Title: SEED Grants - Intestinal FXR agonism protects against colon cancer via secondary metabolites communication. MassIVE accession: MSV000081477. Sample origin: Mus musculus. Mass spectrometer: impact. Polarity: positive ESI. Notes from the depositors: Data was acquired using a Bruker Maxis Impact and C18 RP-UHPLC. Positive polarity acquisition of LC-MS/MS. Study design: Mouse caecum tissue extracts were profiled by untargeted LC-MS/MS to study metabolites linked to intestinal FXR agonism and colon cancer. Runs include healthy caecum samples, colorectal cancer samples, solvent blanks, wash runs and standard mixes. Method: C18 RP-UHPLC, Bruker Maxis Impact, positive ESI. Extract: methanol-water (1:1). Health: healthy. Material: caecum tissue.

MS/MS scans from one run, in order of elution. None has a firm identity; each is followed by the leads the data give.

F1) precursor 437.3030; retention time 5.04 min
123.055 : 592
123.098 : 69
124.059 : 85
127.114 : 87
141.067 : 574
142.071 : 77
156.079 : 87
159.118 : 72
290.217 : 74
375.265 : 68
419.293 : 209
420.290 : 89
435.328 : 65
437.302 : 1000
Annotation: Tentative composition C24H41N2O5+. A better scan would help confirm this.
Peak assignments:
- 123.055 = C6H7N2O+
- 141.067 = C6H9N2O2+
- 156.079 = C11H10N+
- 159.118 = C12H15+
- 375.265 = C22H35N2O3+ loss of C2H6O2
- 419.293 = C24H39N2O4+ loss of H2O
- 437.302 = C24H41N2O5+ (precursor)

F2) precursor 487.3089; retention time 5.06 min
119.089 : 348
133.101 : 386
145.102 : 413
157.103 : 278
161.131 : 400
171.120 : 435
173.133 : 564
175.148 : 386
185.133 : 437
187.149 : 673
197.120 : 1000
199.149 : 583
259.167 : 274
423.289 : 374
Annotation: Composition C29H43O6+; not identified further.
Peak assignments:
- 133.101 = C10H13+
- 145.102 = C11H13+
- 157.103 = C12H13+
- 161.131 = C12H17+
- 173.133 = C13H17+
- 175.148 = C13H19+
- 185.133 = C14H17+
- 187.149 = C14H19+
- 199.149 = C15H19+
- 259.167 = C17H23O2+
- 423.289 = C28H39O3+ loss of CH2O2 + H2O

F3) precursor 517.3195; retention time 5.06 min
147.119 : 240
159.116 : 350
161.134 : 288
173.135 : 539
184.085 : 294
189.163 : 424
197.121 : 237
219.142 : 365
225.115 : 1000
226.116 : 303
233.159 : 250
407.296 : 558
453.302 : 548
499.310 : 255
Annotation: Ion C30H45O7+, likely [M+H]+ of C30H44O7; structure open. A better scan would help confirm this.
Peak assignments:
- 159.116 = C12H15+
- 161.134 = C12H17+
- 189.163 = C14H21+
- 225.115 = C12H17O4+
- 453.302 = C29H41O4+ loss of CH2O2 + H2O
- 499.310 = C30H43O6+ loss of H2O
